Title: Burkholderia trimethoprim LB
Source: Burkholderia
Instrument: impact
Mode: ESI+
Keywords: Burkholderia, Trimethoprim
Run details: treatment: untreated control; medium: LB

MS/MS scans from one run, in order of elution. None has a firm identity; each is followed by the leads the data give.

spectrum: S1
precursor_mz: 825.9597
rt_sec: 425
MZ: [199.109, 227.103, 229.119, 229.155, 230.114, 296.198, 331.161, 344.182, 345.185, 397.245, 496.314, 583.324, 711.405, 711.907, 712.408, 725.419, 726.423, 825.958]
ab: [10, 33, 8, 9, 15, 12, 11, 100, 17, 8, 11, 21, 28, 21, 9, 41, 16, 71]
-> No confident match or formula.

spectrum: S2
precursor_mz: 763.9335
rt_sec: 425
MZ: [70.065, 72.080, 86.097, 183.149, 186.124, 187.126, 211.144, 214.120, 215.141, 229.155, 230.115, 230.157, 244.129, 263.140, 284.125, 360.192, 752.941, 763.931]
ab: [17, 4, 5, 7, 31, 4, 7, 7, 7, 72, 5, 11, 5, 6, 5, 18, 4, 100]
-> By mass alone: 86.097 C5H12N+, 70.065 C4H8N+.

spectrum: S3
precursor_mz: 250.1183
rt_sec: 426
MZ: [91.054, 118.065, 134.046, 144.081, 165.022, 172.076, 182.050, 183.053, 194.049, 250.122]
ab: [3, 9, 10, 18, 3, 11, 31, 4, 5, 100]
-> By mass alone: 144.081 C10H10N+, 118.065 C8H8N+, 91.054 C7H7+.

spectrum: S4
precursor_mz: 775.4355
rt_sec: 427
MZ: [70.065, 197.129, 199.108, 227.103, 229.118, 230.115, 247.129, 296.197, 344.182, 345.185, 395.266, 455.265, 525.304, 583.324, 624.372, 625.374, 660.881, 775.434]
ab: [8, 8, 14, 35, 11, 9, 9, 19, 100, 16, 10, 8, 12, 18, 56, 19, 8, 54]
annotation: ["C4H8N+", "C10H17N2O2+", "C9H15N2O3+", null, null, null, null, null, null, null, null, null, null, null, "C32H51N5NaO6+", null, null, "precursor"]
-> Best ion formula, uncertain: C40H60N6NaO8+. This ion alone may not settle the call.

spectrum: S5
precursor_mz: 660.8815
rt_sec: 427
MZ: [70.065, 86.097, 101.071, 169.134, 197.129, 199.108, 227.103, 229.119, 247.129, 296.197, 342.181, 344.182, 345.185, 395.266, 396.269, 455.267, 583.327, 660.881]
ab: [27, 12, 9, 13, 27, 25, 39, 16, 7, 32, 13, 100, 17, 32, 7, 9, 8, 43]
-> By mass alone: 169.134 C9H17N2O+, 101.071 C4H9N2O+, 86.097 C5H12N+, 70.065 C4H8N+.

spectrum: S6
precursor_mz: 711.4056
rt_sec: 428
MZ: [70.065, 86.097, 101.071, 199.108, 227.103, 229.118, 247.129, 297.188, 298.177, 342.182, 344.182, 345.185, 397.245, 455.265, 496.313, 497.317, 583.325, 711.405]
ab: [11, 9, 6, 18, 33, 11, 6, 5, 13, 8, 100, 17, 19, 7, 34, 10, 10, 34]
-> By mass alone: 101.071 C4H9N2O+, 86.097 C5H12N+, 70.065 C4H8N+.

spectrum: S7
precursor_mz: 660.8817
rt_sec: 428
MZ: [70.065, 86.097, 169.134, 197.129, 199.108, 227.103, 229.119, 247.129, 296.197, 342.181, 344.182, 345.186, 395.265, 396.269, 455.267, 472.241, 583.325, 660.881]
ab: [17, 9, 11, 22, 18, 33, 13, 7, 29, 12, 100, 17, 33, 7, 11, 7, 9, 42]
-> By mass alone: 169.134 C9H17N2O+, 86.097 C5H12N+, 70.065 C4H8N+.

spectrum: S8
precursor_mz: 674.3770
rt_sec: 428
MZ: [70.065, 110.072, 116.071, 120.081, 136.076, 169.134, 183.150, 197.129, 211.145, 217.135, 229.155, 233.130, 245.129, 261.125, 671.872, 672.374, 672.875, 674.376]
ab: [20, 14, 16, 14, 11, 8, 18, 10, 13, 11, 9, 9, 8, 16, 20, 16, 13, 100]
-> By mass alone: 136.076 C8H10NO+, 120.081 C8H10N+, 116.071 C5H10NO2+, 70.065 C4H8N+.
